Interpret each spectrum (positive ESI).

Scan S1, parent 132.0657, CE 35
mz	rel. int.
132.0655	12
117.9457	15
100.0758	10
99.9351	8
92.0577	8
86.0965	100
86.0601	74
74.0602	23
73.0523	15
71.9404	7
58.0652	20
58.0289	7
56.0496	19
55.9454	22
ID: Losses from the precursor: CH2O2 to 86.0601. Fragment formulas: 86.0601 C4H8NO+, 74.0602 C3H8NO+, 58.0652 C3H8N+, 56.0496 C3H6N+. Likely formula C5H9NO3 ([M+H]+, ion C5H10NO3+). Confidence 0.86. The spectrum may be mixed. It comes off at 7.7 min.

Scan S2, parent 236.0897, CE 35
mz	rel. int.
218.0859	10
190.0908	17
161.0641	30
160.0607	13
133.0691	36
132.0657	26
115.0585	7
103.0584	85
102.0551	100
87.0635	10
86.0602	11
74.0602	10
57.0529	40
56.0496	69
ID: Fragments with one fitting formula: 160.0607 C6H10NO4+, 132.0657 C5H10NO3+, 102.0551 C4H8NO2+, 86.0602 C4H8NO+, 74.0602 C3H8NO+, 56.0496 C3H6N+. The spectrum may be mixed. It comes off at 7.7 min.

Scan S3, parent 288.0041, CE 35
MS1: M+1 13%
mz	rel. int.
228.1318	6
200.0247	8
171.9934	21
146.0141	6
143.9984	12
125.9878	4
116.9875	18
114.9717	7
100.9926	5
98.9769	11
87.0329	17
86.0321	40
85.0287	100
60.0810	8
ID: Fragments with one fitting formula: 85.0287 C4H5O2+, 60.0810 C3H10N+. Possible markers: 85.0287 (the acylcarnitine marker). It comes off at 7.8 min.

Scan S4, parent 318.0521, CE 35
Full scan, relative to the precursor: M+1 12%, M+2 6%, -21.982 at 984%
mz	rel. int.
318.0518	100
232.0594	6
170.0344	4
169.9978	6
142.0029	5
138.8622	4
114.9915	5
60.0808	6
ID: Composition C12H13N3NaO4S+; not identified further. Another ion of the same compound would help confirm this. It comes off at 7.8 min.

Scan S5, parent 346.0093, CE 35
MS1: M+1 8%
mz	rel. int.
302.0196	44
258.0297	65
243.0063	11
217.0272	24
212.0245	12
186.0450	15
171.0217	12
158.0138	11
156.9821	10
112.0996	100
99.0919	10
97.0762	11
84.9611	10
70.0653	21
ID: Losses from the precursor: CO2 to 302.0196. Fragments with one fitting formula: 99.0919 C5H11N2+, 97.0762 C5H9N2+, 70.0653 C4H8N+. Possible markers: 70.0653 (proline immonium). It comes off at 7.9 min.

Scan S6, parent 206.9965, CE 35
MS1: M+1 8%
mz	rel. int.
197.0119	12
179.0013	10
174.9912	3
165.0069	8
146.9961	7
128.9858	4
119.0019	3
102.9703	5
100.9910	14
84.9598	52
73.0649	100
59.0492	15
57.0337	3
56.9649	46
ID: Likely calcium adduct ion: CaC8H7O4+. Confidence 0.59. It comes off at 7.9 min.

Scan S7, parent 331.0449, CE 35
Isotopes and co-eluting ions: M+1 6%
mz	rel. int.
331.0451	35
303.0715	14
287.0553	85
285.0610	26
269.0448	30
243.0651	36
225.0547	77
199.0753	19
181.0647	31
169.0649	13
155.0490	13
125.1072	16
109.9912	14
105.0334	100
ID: Likely calcium adduct ion: CaC10H15N2O8+. Confidence 0.71. It comes off at 7.9 min.

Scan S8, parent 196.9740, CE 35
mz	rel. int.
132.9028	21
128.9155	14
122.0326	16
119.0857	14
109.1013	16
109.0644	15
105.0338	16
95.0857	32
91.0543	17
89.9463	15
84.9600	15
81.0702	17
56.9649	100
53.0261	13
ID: No annotation. It comes off at 7.9 min.

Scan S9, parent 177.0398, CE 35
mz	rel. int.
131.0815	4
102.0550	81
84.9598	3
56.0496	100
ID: Fragments with one fitting formula: 56.0496 C3H6N+. The spectrum may be mixed. It comes off at 8.0 min.

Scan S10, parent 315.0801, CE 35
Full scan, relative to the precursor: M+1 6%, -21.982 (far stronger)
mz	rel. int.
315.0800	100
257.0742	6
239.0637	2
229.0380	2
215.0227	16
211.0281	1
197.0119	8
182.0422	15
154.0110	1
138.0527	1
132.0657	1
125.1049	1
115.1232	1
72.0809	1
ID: Main product ions: 257.0742 C8H14N2NaO6+, 239.0637 C8H12N2NaO5+, 182.0422 C6H9NNaO4+, 154.0110 C4H5NNaO4+, 138.0527 C5H9NNaO2+, 72.0809 C4H10N+. Composition C10H16N2NaO8+; not identified further. It comes off at 8.0 min.

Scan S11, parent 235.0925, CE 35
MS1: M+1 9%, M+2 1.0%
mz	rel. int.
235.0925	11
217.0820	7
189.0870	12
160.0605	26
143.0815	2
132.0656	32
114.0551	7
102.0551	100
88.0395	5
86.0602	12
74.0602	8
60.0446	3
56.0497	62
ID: Losses from the precursor: CH2O2 to 189.0870, C2H5NO2 to 160.0605. [M+H]+ of C8H14N2O6, probably Ethylenediaminetriacetic acid, O=C(O)CNCCN(CC(=O)O)CC(=O)O. Likely class: Carboxylic acids and derivatives. Confidence 0.71. It comes off at 8.0 min.
Candidates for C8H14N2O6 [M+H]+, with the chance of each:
  Ethylenediaminetriacetic acid, O=C(O)CNCCN(CC(=O)O)CC(=O)O, p=0.71
  not listed, p=0.29

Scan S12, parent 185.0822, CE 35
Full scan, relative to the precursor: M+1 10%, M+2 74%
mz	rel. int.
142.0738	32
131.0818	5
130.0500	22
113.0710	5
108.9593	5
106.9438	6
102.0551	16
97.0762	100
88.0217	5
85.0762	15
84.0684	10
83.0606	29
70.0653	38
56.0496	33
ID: Composition C10H9N4+; not identified further. This scan alone may not settle the call. It comes off at 8.0 min.

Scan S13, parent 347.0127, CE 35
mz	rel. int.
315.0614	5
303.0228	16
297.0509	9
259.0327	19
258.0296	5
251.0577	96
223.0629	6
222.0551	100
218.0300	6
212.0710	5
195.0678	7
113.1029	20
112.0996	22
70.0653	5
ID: Fragments with one fitting formula: 70.0653 C4H8N+. The spectrum may be mixed. It comes off at 8.2 min.

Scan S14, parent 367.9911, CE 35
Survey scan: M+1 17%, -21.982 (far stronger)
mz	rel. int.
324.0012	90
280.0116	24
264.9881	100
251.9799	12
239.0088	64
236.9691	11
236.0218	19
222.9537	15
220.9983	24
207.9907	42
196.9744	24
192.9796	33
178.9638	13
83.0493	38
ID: Likely iron adduct ion: FeC9H14NO11+. Confidence 0.84. It comes off at 8.2 min.

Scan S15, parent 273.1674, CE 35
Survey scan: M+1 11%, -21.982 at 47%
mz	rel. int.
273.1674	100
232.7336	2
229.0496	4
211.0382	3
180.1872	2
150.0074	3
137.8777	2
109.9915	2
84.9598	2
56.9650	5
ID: Composition C12H26NaO5+; not identified further. Another ion of the same compound would help confirm this. It comes off at 8.2 min.

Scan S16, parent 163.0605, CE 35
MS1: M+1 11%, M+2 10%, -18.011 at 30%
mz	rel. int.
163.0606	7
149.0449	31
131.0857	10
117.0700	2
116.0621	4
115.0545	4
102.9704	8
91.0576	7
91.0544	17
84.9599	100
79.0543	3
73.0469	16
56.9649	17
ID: Likely siloxane background ion. This scan alone may not settle the call. Confidence 0.93. It comes off at 8.3 min.

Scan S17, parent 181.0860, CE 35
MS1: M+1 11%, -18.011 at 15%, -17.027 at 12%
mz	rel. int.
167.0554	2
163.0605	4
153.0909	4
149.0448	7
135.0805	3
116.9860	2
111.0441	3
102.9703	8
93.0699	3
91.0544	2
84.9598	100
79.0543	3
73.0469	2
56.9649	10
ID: Tentative composition C10H13O3+. Much of the strong signal is not assigned to this ion. It comes off at 8.3 min.

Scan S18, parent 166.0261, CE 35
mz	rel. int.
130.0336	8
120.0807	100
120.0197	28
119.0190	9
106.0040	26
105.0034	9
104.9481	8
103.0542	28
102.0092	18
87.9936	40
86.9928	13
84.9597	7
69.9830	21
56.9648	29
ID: Losses from the precursor: CH2O2 to 120.0197, C2H4O2 to 106.0040, CH2O2 + H2O to 102.0092. It comes off at 8.3 min.

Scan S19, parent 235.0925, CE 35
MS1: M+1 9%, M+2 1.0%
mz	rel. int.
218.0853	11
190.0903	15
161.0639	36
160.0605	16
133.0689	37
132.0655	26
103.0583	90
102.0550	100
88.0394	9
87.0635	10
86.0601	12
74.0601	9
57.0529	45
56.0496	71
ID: Losses from the precursor: C2H5NO2 to 160.0605. Fragments: 160.0605 C6H10NO4+, 132.0655 C5H10NO3+, 102.0550 C4H8NO2+, 86.0601 C4H8NO+, 74.0601 C3H8NO+, 56.0496 C3H6N+. [M+H]+ of C8H14N2O6; best candidate, uncertain: Ethylenediaminetriacetic acid, O=C(O)CNCCN(CC(=O)O)CC(=O)O. Much of the strong signal is not assigned to this ion. It comes off at 8.4 min.

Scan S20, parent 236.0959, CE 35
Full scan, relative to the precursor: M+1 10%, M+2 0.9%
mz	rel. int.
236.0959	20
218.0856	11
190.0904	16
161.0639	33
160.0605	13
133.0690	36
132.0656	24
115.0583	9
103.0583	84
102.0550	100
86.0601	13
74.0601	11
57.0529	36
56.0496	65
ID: Losses from the precursor: H2O to 218.0856, CH2O2 to 190.0904, C2H5NO2 to 161.0639. [M+H]+ of C8H14N2O6; best candidate, uncertain: Ethylenediaminetriacetic acid, O=C(O)CNCCN(CC(=O)O)CC(=O)O. Likely class: Carboxylic acids and derivatives. What was isolated is the M+1 isotope of that ion. Confidence 0.64. It comes off at 8.4 min.

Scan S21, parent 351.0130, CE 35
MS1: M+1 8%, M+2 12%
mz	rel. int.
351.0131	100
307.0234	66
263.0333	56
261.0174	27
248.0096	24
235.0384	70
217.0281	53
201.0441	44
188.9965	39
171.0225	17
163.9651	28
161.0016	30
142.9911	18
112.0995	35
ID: Losses from the precursor: CO2 to 307.0234. Ranked ion formulas (unconfirmed): C10H11N2O10S+ (score 0.44, explains 88%). It comes off at 8.5 min.

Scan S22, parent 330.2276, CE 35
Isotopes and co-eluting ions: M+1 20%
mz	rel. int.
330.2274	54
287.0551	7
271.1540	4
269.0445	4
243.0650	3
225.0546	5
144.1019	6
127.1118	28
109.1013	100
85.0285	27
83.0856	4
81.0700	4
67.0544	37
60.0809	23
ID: Fragment formulas: 109.1013 C8H13+, 67.0544 C5H7+. Likely formula C17H31NO5 ([M+H]+, ion C17H32NO5+). Confidence 0.89. It comes off at 8.5 min.

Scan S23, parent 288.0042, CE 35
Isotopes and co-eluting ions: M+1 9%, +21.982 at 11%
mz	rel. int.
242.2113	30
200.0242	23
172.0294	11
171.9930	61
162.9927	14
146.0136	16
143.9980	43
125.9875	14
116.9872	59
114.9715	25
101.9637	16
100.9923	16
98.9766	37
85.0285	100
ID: Fragments with one fitting formula: 85.0285 C4H5O2+. It comes off at 8.5 min.

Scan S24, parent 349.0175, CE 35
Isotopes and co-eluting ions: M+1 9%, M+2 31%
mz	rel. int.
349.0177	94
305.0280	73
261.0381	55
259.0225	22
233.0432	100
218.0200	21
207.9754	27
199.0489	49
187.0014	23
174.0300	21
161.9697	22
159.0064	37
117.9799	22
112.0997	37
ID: Losses from the precursor: CO2 to 305.0280. It comes off at 8.6 min.

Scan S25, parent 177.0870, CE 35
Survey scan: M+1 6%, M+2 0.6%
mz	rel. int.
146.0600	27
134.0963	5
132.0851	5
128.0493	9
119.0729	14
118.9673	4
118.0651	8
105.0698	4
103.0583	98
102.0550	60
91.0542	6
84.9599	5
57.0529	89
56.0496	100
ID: Losses from the precursor: C2H5NO2 to 102.0550. Main product ions: 102.0550 C4H8NO2+, 56.0496 C3H6N+. [M+H]+ of C6H12N2O4, probably Ethylenediaminediacetic acid, O=C(O)CNCCNCC(=O)O. Much of the strong signal is not assigned to this ion. It comes off at 8.7 min.

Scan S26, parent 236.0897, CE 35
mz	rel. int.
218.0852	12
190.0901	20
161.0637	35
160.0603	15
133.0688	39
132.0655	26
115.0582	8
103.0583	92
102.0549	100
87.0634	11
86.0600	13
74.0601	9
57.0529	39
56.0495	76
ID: Fragments with one fitting formula: 160.0603 C6H10NO4+, 132.0655 C5H10NO3+, 102.0549 C4H8NO2+, 86.0600 C4H8NO+, 74.0601 C3H8NO+, 56.0495 C3H6N+. The spectrum may be mixed. It comes off at 8.8 min.

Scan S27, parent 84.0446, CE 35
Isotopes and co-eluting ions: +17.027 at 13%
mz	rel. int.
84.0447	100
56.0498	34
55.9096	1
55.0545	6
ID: Losses from the precursor: CO to 56.0498. Likely formula C4H5NO ([M+H]+, ion C4H6NO+). This scan alone may not settle the call. Confidence 0.75. It comes off at 9.0 min.

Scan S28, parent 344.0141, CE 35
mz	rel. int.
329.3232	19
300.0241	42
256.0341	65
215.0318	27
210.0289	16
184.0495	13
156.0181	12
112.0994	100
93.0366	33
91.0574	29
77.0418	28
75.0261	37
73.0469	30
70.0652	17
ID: Losses from the precursor: CO2 to 300.0241. Fragments with one fitting formula: 70.0652 C4H8N+. Possible markers: 70.0652 (proline immonium). The spectrum may be mixed. It comes off at 9.0 min.

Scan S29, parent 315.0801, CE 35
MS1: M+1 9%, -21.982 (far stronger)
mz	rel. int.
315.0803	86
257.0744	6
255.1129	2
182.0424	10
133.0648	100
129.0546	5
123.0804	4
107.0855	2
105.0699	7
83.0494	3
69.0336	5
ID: Assigned ions: 182.0424 C6H9NNaO4+, 133.0648 C9H9O+, 105.0699 C8H9+. Likely EDTA, O=C(O)CN(CCN(CC(=O)O)CC(=O)O)CC(=O)O or a close isomer (C10H16N2O8, [M+Na]+). Likely class: Carboxylic acids and derivatives. Confidence 0.90. It comes off at 9.0 min.
Candidates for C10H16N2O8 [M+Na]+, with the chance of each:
  EDTA, O=C(O)CN(CCN(CC(=O)O)CC(=O)O)CC(=O)O, p=0.41
  O=CC(O)N(CCN(CC(=O)O)CC(=O)O)CC(=O)O, p=0.05
  C=COON(CCN(CC(=O)O)CC(=O)O)OOC=C, p=0.03
  C=C(OO)N(CCN(CC(=O)O)CC(=O)O)C(=C)OO, p=0.03
  not listed, p=0.48

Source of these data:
Mass spectrometer: Thermo Orbitrap ID-X tribrid
Sample metadata: run type: pooled QC; material: Blood (plasma); chromatography: Reversed phase; Thermo Accucore C18 (100 2.1mm, 2.6um)
Data set: Metabolomics of COVID patients
